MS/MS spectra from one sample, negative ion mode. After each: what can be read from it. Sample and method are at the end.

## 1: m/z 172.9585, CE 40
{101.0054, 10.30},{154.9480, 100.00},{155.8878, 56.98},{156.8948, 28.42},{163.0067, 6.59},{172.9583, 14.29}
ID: Likely inorganic or metal-containing ion. Retention 0.1 min.

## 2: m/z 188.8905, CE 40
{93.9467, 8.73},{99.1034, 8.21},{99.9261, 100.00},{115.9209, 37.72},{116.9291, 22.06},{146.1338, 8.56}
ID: Likely inorganic or metal-containing ion. Retention 0.5 min.

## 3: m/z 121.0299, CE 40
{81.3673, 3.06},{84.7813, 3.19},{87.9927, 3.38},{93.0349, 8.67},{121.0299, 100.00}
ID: Composition C7H5O2-; not identified further. A better scan would help confirm this. Retention 0.5 min.

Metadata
Sample origin: Mus musculus
Mass spectrometer: Thermo Q Exactive HF hybrid Orbitrap
Material: anterior cingulate cortex
Genotype: FMR1 knockout
Sample metadata: sample source: Anterior Cingulate Cortex; treatment: KO; chromatography: Reversed phase; Thermo Hypersil GOLD aQ (100 x 2.1mm,1.9um)
Project: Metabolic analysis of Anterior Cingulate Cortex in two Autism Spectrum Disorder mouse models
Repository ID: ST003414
